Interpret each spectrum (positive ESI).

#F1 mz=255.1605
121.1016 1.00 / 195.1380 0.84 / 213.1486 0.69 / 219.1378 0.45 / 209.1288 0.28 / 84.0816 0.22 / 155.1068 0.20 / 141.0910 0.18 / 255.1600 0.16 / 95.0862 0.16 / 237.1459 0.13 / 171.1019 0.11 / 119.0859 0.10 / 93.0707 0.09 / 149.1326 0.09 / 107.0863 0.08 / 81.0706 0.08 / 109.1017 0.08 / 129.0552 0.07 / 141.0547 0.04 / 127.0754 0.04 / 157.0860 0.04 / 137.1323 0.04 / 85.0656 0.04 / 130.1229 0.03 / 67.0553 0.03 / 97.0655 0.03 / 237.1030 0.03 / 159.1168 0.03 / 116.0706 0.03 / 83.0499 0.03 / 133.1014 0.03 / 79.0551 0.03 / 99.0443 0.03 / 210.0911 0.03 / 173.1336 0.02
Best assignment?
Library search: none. No confident formula. Neutral losses: 2 H2O to 219.1378, C2H2O to 213.1486, C2H4O2 to 195.1380. By mass alone: 149.1326 C11H17+, 129.0552 C6H9O3+, 121.1016 C9H13+, 119.0859 C9H11+, 109.1017 C8H13+, 107.0863 C8H11+, 95.0862 C7H11+, 93.0707 C7H9+, 84.0816 C5H10N+, 81.0706 C6H9+. Possible markers: 84.0816 (lysine or pipecolate immonium). Retention 1286 s.

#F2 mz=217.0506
217.0495 1.00 "C12H9O4+ precursor" / 189.0548 0.83 "C11H9O3+ (loss of CO)" / 99.0810 0.04 / 185.2342 0.03 / 87.8670 0.03 / 59.9885 0.02 / 50.0702 0.02
Best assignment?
Tentative composition C12H9O4+. Retention 1313 s.

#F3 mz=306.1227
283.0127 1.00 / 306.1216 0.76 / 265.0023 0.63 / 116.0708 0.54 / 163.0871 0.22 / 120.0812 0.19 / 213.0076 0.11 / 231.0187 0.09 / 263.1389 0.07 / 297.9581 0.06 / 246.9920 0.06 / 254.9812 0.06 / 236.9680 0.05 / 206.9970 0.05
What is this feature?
Composition C16H17N3NaO2+; not identified further. This ion alone may not settle the call. Some main peaks are unassigned, so the spectrum may be mixed. Retention 1272 s.

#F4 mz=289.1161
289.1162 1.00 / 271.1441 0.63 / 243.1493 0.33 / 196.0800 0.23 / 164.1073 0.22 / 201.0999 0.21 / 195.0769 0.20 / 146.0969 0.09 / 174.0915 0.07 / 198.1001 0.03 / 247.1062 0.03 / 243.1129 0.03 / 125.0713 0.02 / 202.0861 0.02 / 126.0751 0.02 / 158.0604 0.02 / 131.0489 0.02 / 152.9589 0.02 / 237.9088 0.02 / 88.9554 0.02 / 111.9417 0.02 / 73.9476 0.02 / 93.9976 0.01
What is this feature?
Tentative composition C13H18N2NaO4+. Retention 1268 s.

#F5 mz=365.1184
236.0739 1.00 "C12H14NO2S+" / 130.0500 0.52 "C5H8NO3+" / 194.0272 0.51 "C9H8NO2S+" / 205.1096 0.47 "C12H15NO2+•" / 204.1020 0.44 "C12H14NO2+" / 202.0862 0.18 "C12H12NO2+" / 253.0639 0.15 "C11H13N2O3S+" / 84.0453 0.13 "C4H6NO+" / 203.0954 0.12 "C12H13NO2+•" / 166.0331 0.12 "C8H8NOS+" / 176.1080 0.12 "C11H14NO+" / 187.1001 0.10 / 323.1077 0.10 "C15H19N2O4S+ (loss of C2H2O)" / 134.0607 0.09 "C8H8NO+" / 194.0642 0.09 "C10H12NOS+" / 302.0754 0.09 / 233.0756 0.08 "C12H13N2OS+" / 88.0403 0.08 "C3H6NO2+" / 261.1065 0.07 "C14H17N2OS+" / 235.0551 0.05 "C11H11N2O2S+" / 218.0638 0.04 / 180.0487 0.03 / 283.0131 0.03 / 179.0599 0.03 / 132.0449 0.03 / 207.0596 0.02 / 250.0912 0.02 / 206.1185 0.02 / 187.1822 0.02 / 102.0826 0.02 / 301.0713 0.02 / 192.0478 0.02 / 136.9655 0.02 / 127.0820 0.02 / 141.1205 0.02 / 93.9354 0.02
Annotation?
Tentative composition C17H21N2O5S+. Retention 1293 s.

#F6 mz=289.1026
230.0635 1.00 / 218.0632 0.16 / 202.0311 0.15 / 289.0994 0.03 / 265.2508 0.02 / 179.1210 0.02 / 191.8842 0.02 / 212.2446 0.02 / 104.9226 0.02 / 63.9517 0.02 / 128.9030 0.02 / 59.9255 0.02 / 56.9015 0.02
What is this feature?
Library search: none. Ranked ion formulas (unconfirmed): C15H17N2O2S+ (score 0.21, explains 46%). Retention 1359 s.

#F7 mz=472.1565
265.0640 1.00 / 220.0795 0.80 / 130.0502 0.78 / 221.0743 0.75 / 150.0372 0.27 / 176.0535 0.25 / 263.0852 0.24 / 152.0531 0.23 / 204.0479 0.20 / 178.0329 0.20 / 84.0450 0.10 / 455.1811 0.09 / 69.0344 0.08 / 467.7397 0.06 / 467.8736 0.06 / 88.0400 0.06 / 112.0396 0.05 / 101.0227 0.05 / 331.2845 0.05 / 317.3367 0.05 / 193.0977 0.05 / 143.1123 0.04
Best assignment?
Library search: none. Ranked ion formulas (unconfirmed): C23H26N3O6S+ (score 0.10, explains 86%). By mass alone: 130.0502 C5H8NO3+, 112.0396 C5H6NO2+, 88.0400 C3H6NO2+, 84.0450 C4H6NO+, 69.0344 C4H5O+. Retention 1309 s.

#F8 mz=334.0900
189.0330 1.00 / 171.0224 0.45 / 306.0909 0.34 "C14H16N3O3S+ (loss of CO)" / 217.0284 0.14 "C7H9N2O4S+" / 114.0013 0.12 "C4H4NOS+" / 146.0603 0.12 "C9H8NO+" / 86.0067 0.12 "C3H4NS+" / 130.0656 0.11 "C9H8N+" / 143.0277 0.11 "C5H7N2OS+" / 161.0381 0.07 / 188.0707 0.04 "C11H10NO2+" / 145.0762 0.04 / 118.0656 0.04 / 162.0374 0.03 / 203.0815 0.03 / 203.0634 0.03 / 160.0215 0.03 / 199.0181 0.03 / 116.0170 0.02 / 231.0580 0.02 / 148.8379 0.02 / 249.9249 0.02 / 87.0716 0.02 / 79.8827 0.02
Which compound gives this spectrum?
Likely formula C15H15N3O4S ([M+H]+, ion C15H16N3O4S+). Likely class: Carboxylic acids and derivatives. Retention 1376 s.
Candidates for C15H15N3O4S [M+H]+, with the chance of each: O=C(O)CNC(=O)C1CSC(c2c[nH]c3ccccc23)C(=O)N1 (in silico) 0.15 | O=CN1C(C(=O)NCC(=O)O)CSC1c1c[nH]c2ccccc12 (in silico) 0.03 | something else 0.82

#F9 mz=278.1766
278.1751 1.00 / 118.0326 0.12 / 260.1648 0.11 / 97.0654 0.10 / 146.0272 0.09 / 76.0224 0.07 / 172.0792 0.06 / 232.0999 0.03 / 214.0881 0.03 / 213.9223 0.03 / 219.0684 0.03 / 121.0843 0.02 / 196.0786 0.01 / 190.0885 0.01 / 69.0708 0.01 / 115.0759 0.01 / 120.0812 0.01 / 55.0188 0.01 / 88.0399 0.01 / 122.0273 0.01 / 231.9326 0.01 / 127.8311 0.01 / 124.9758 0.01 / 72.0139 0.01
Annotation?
Likely formula C16H23NO3 ([M+H]+, ion C16H24NO3+). Retention 1296 s.

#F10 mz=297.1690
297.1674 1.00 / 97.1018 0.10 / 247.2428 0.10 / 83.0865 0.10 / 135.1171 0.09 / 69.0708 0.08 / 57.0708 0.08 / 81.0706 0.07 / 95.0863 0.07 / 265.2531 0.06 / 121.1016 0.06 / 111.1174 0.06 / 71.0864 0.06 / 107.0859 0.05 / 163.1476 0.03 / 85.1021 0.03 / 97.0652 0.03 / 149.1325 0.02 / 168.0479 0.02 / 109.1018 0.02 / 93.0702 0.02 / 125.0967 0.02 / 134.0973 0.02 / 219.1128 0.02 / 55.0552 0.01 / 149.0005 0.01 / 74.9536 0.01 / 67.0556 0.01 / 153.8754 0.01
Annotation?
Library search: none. No confident formula. By mass alone: 149.1325 C11H17+, 135.1171 C10H15+, 134.0973 C9H12N+, 125.0967 C8H13O+, 121.1016 C9H13+, 111.1174 C8H15+, 109.1018 C8H13+, 107.0859 C8H11+, 97.1018 C7H13+, 97.0652 C6H9O+, 95.0863 C7H11+, 93.0702 C7H9+, 85.1021 C6H13+, 83.0865 C6H11+, 81.0706 C6H9+, 71.0864 C5H11+, 69.0708 C5H9+, 57.0708 C4H9+, 55.0552 C4H7+. Retention 1374 s.

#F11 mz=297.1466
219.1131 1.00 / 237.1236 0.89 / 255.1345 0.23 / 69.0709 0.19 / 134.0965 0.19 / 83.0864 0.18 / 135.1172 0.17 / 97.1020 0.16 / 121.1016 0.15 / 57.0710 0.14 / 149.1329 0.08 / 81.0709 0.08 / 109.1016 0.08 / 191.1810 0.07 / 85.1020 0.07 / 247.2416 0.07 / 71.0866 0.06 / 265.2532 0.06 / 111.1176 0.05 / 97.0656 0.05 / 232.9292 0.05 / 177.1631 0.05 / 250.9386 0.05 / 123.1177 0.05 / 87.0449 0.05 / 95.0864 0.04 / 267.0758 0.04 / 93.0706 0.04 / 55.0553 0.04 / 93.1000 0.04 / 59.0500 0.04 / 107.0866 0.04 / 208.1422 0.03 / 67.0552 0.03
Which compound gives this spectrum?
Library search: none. Ranked ion formulas (unconfirmed): C14H21N2O5+ (score 0.47, explains 90%). Neutral losses: C2H2O to 255.1345, C2H4O2 to 237.1236. By mass alone: 149.1329 C11H17+, 135.1172 C10H15+, 134.0965 C9H12N+, 121.1016 C9H13+, 111.1176 C8H15+, 109.1016 C8H13+, 97.1020 C7H13+, 97.0656 C6H9O+, 85.1020 C6H13+, 83.0864 C6H11+, 81.0709 C6H9+, 71.0866 C5H11+, 69.0709 C5H9+, 57.0710 C4H9+. Retention 1355 s.

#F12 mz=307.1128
230.0635 1.00 "C13H12NOS+ (loss of C2H7NO2)" / 218.0635 0.15 "C12H12NOS+ (loss of C3H7NO2)" / 202.0319 0.11 "C11H8NOS+" / 289.0994 0.04 / 194.0635 0.03 / 201.0242 0.02 / 114.0553 0.02 / 146.0273 0.02 / 215.0407 0.01
Annotation?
Tentative composition C15H19N2O3S+. Retention 1370 s.

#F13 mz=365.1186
236.0740 1.00 "C12H14NO2S+" / 130.0502 0.53 "C5H8NO3+" / 204.1022 0.49 "C12H14NO2+" / 205.1098 0.46 "C12H15NO2+•" / 194.0267 0.44 "C9H8NO2S+" / 202.0872 0.17 "C12H12NO2+" / 203.0943 0.13 "C12H13NO2+•" / 166.0323 0.11 "C8H8NOS+" / 176.1071 0.11 "C11H14NO+" / 134.0603 0.08 "C8H8NO+" / 187.0992 0.08 / 194.0643 0.07 "C10H12NOS+" / 84.0453 0.07 "C4H6NO+" / 218.0634 0.07 "C12H12NOS+" / 233.0741 0.07 "C12H13N2OS+" / 253.0647 0.07 "C11H13N2O3S+" / 323.1071 0.05 "C15H19N2O4S+ (loss of C2H2O)" / 132.0448 0.05 "C8H6NO+" / 235.0567 0.04 / 180.0484 0.04 / 88.0404 0.04 / 357.1480 0.03 / 51.9649 0.03
What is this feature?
Tentative composition C17H21N2O5S+. Retention 1337 s.

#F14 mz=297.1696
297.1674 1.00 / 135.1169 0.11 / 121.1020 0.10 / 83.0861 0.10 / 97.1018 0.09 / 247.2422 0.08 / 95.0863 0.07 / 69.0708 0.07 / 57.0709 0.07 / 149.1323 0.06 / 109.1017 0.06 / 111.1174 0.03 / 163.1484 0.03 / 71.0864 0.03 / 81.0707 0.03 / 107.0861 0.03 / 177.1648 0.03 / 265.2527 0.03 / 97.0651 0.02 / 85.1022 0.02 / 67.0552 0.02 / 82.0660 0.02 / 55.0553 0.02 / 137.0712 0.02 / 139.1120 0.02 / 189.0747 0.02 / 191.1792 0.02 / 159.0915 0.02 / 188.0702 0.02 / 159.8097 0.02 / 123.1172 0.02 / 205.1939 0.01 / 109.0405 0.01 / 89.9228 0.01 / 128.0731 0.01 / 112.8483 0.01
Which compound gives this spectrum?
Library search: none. No confident formula. By mass alone: 163.1484 C12H19+, 159.0915 C10H11N2+, 149.1323 C11H17+, 135.1169 C10H15+, 123.1172 C9H15+, 121.1020 C9H13+, 111.1174 C8H15+, 109.1017 C8H13+, 107.0861 C8H11+, 97.1018 C7H13+, 95.0863 C7H11+, 85.1022 C6H13+, 83.0861 C6H11+, 82.0660 C5H8N+, 81.0707 C6H9+, 71.0864 C5H11+, 69.0708 C5H9+, 67.0552 C5H7+, 57.0709 C4H9+, 55.0553 C4H7+. Possible markers: 159.0915 (tryptophan immonium). Retention 1299 s.

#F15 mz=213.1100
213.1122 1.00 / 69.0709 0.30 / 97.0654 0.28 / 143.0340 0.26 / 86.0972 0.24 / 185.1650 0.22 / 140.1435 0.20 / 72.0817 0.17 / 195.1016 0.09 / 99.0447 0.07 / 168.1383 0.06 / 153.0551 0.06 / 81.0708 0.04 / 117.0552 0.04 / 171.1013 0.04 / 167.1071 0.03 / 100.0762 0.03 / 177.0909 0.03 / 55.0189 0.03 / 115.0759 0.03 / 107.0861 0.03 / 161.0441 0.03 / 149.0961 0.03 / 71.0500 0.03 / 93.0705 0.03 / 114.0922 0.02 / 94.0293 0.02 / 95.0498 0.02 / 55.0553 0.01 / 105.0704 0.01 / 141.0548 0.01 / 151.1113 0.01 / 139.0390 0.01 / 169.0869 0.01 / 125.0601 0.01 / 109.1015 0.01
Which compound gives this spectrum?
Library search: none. No confident formula. By mass alone: 153.0551 C8H9O3+, 117.0552 C5H9O3+, 115.0759 C6H11O2+, 71.0500 C4H7O+, 69.0709 C5H9+. Retention 1309 s.

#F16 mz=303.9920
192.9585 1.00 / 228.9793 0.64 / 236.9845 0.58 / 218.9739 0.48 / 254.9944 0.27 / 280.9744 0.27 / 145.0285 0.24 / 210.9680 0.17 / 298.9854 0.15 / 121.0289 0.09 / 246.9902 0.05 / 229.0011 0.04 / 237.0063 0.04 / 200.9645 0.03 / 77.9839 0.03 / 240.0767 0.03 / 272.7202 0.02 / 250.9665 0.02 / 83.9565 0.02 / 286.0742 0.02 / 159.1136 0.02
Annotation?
Likely inorganic or metal-containing ion. Retention 1281 s.

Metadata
Sample origin: Streptomyces coelicolor
Mass spectrometer: Diones UltiMate 3000
Preparation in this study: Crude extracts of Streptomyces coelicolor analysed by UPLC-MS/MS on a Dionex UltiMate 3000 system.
Study: Streptomyces data August 2019
